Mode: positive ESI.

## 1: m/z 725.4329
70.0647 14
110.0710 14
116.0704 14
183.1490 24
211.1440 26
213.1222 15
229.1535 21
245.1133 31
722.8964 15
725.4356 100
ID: Fragments with one fitting formula: 116.0704 C5H10NO2+, 110.0710 C5H8N3+, 70.0647 C4H8N+. Elutes at 425 s.

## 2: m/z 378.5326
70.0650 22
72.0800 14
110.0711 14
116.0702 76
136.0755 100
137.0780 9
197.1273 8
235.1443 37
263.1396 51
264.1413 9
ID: Fragments with one fitting formula: 136.0755 C8H10NO+, 116.0702 C5H10NO2+, 110.0711 C5H8N3+, 72.0800 C4H10N+, 70.0650 C4H8N+. Elutes at 82 s.

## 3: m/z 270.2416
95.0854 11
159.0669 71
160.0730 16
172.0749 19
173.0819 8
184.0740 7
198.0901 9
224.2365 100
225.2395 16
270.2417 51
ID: C16H32NO2+; most likely C16H31NO2 as [M+H]+. No structure assigned. Elutes at 595 s.

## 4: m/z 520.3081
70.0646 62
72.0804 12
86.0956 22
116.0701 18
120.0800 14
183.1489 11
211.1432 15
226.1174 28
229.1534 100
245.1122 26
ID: Fragments with one fitting formula: 120.0800 C8H10N+, 116.0701 C5H10NO2+, 86.0956 C5H12N+, 72.0804 C4H10N+, 70.0646 C4H8N+. Elutes at 410 s.

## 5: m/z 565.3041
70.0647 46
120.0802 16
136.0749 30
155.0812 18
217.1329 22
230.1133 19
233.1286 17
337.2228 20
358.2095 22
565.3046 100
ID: Fragments with one fitting formula: 155.0812 C7H11N2O2+, 120.0802 C8H10N+, 70.0647 C4H8N+. Elutes at 297 s.

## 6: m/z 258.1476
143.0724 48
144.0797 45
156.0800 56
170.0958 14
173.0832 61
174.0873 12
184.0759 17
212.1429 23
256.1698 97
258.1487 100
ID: C16H20NO2+; most likely C16H19NO2 as [M+H]+. No structure assigned. Elutes at 645 s.
Annotated peaks: m/z 258.1487 C16H20NO2+ (precursor); m/z 212.1429 C15H18N+ loss of CH2O2; m/z 184.0759 C12H10NO+ loss of C4H10O; m/z 173.0832 C11H11NO+•; m/z 170.0958 C12H12N+ loss of C4H8O2; m/z 156.0800 C11H10N+; m/z 144.0797 C10H10N+; m/z 143.0724 C10H9N+•

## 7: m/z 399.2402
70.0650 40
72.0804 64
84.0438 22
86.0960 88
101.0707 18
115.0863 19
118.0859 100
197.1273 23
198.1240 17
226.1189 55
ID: Fragments with one fitting formula: 118.0859 C5H12NO2+, 115.0863 C5H11N2O+, 101.0707 C4H9N2O+, 86.0960 C5H12N+, 84.0438 C4H6NO+, 72.0804 C4H10N+, 70.0650 C4H8N+. Elutes at 342 s.

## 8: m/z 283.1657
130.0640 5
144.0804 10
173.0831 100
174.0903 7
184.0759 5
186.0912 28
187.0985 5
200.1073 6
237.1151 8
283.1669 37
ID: Ion formula probably C17H24NaO2+. This ion alone may not settle the call. Some main peaks are unassigned, so the spectrum may be mixed. Elutes at 695 s.

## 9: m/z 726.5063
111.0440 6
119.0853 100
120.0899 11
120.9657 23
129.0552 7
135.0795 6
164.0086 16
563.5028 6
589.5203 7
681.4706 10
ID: Fragments with one fitting formula: 119.0853 C9H11+, 111.0440 C6H7O2+. Elutes at 1206 s.

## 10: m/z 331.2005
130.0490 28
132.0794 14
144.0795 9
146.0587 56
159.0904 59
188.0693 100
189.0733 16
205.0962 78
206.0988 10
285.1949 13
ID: Likely Trp-C8:0, CCCCCCCC(=O)NC(Cc1c[nH]c2ccccc12)C(=O)O (C19H26N2O3, [M+H]+). Class: Carboxylic acids and derivatives. Elutes at 577 s.
Candidates for C19H26N2O3 [M+H]+, with the chance of each: Trp-C8:0, CCCCCCCC(=O)NC(Cc1c[nH]c2ccccc12)C(=O)O (0.86); something else (0.14)
Annotated peaks: m/z 285.1949 C18H25N2O+ loss of CH2O2; m/z 205.0962 C11H13N2O2+; m/z 188.0693 C11H10NO2+; m/z 159.0904 C10H11N2+ tryptophan immonium; m/z 146.0587 C9H8NO+; m/z 144.0795 C10H10N+; m/z 132.0794 C9H10N+; m/z 130.0490 C5H8NO3+

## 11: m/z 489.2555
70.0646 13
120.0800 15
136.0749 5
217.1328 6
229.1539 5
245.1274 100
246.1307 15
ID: Ranked ion formulas (unconfirmed): C24H38N2NaO7+, score 0.24. Fragments with one fitting formula: 120.0800 C8H10N+, 70.0646 C4H8N+. Elutes at 273 s.

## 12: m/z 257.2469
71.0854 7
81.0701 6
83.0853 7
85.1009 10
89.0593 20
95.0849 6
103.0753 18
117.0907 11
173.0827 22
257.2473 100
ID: Composition C16H33O2+; not identified further. Class: Fatty Acyls. Elutes at 951 s.
Annotated peaks: m/z 257.2473 C16H33O2+ (precursor); m/z 117.0907 C6H13O2+; m/z 103.0753 C5H11O2+; m/z 95.0849 C7H11+; m/z 85.1009 C6H13+; m/z 83.0853 C6H11+; m/z 81.0701 C6H9+; m/z 71.0854 C5H11+

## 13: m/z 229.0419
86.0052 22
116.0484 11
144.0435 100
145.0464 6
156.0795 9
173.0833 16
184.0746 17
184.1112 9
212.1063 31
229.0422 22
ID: Likely Indothiazinone, O=C(c1nccs1)c1c[nH]c2ccccc12 (C12H8N2OS, [M+H]+). Class: Indoles and derivatives. This scan alone may not settle the call. Elutes at 480 s.
Candidates for C12H8N2OS [M+H]+, with the chance of each: Indothiazinone, O=C(c1nccs1)c1c[nH]c2ccccc12 (0.76); something else (0.24)
Annotated peaks: m/z 229.0422 C12H9N2OS+ (precursor); m/z 144.0435 C9H6NO+ loss of C3H3NS; m/z 116.0484 C8H6N+; m/z 86.0052 C3H4NS+

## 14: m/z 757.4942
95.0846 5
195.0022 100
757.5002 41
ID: C39H75NaO10P+; most likely C39H75O10P as [M+Na]+. No structure assigned. Class: Glycerophospholipids. Elutes at 1357 s.
Annotated peaks: m/z 757.5002 C39H75NaO10P+ (precursor); m/z 195.0022 C3H9NaO6P+; m/z 95.0846 C7H11+

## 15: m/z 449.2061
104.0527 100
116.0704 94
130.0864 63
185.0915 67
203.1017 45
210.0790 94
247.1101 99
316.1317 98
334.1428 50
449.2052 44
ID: Tentatively CSCCC(NC(=O)C(NC(=O)C(N)C(C)O)C(C)O)C(=O)N1CCCC1C(=O)O or a related isomer (C18H32N4O7S, [M+H]+). Class: Carboxylic acids and derivatives. Elutes at 87 s.
Candidates for C18H32N4O7S [M+H]+, with the chance of each: CSCCC(NC(=O)C(NC(=O)C(N)C(C)O)C(C)O)C(=O)N1CCCC1C(=O)O (0.53); something else (0.47)
Annotated peaks: m/z 449.2052 C18H33N4O7S+ (precursor); m/z 334.1428 C13H24N3O5S+; m/z 316.1317 C13H22N3O4S+; m/z 247.1101 C10H19N2O3S+; m/z 210.0790 C7H16NO4S+; m/z 203.1017 C8H15N2O4+; m/z 185.0915 C8H13N2O3+; m/z 130.0864 C6H12NO2+; m/z 116.0704 C5H10NO2+; m/z 104.0527 C4H10NS+

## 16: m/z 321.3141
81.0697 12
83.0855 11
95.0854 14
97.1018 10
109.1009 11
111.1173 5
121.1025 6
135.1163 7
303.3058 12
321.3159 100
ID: C22H41O+; most likely C22H42O2 as [M+H-H2O]+. No structure assigned. Class: Fatty Acyls. Elutes at 1070 s.
Annotated peaks: m/z 321.3159 C22H41O+ (precursor); m/z 135.1163 C10H15+; m/z 111.1173 C8H15+; m/z 109.1009 C8H13+; m/z 97.1018 C7H13+; m/z 95.0854 C7H11+; m/z 83.0855 C6H11+; m/z 81.0697 C6H9+

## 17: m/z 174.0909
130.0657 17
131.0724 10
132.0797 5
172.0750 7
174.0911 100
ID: C11H12NO+; most likely C11H11NO as [M+H]+. No structure assigned. Elutes at 154 s.
Annotated peaks: m/z 174.0911 C11H12NO+ (precursor); m/z 132.0797 C9H10N+ loss of C2H2O; m/z 131.0724 C9H9N+•; m/z 130.0657 C9H8N+ loss of C2H4O

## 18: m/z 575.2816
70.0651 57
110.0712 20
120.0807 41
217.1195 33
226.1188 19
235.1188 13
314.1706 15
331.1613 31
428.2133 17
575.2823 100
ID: Likely NC(=O)CCC(NC(=O)C1CCCN1C(=O)C1CCCN1C(=O)C(N)Cc1ccccc1)C(=O)NC(CO)C(=O)O or a close isomer (C27H38N6O8, [M+H]+). Class: Polypeptides. Elutes at 69 s.
Candidates for C27H38N6O8 [M+H]+, with the chance of each: NC(=O)CCC(NC(=O)C1CCCN1C(=O)C1CCCN1C(=O)C(N)Cc1ccccc1)C(=O)NC(CO)C(=O)O (0.76); something else (0.24)
Annotated peaks: m/z 575.2823 C27H39N6O8+ (precursor); m/z 428.2133 C18H30N5O7+; m/z 314.1706 C14H24N3O5+; m/z 235.1188 C11H15N4O2+; m/z 226.1188 C10H16N3O3+; m/z 217.1195 C10H13N6+; m/z 120.0807 C8H10N+; m/z 110.0712 C5H8N3+; m/z 70.0651 C4H8N+

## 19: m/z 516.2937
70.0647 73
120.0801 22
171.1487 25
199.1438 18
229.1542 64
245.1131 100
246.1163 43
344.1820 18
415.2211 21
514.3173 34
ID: Fragments with one fitting formula: 171.1487 C9H19N2O+, 120.0801 C8H10N+, 70.0647 C4H8N+. Elutes at 361 s.

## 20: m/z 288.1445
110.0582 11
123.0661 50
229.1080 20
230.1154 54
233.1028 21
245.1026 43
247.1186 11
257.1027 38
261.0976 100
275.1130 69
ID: Precursor loses CH5N to 257.1027. Fragments with one fitting formula: 123.0661 C5H7N4+. Elutes at 150 s.

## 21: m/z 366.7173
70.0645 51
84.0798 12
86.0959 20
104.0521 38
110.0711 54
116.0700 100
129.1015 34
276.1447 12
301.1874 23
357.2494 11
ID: Fragments with one fitting formula: 116.0700 C5H10NO2+, 110.0711 C5H8N3+, 86.0959 C5H12N+, 84.0798 C5H10N+, 70.0645 C4H8N+. Elutes at 312 s.

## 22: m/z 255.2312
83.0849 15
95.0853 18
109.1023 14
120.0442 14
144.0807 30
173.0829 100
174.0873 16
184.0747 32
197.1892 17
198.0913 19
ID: Fragments with one fitting formula: 95.0853 C7H11+, 83.0849 C6H11+. Elutes at 698 s.

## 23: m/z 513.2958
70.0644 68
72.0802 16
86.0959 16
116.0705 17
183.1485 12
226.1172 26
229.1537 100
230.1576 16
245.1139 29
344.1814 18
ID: Fragments with one fitting formula: 116.0705 C5H10NO2+, 86.0959 C5H12N+, 72.0802 C4H10N+, 70.0644 C4H8N+. Elutes at 388 s.

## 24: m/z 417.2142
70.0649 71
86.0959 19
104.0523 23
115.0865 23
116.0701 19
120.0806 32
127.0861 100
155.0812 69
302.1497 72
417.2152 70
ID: Fragments with one fitting formula: 155.0812 C7H11N2O2+, 127.0861 C6H11N2O+, 120.0806 C8H10N+, 116.0701 C5H10NO2+, 115.0865 C5H11N2O+, 86.0959 C5H12N+, 70.0649 C4H8N+. Elutes at 199 s.

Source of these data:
Source: Burkholderia
Mass spectrometer: impact
Medium: LB
Extract: solid-phase extraction
Time: 24 h
Project: Burkholderia trimethoprim LB
Accession: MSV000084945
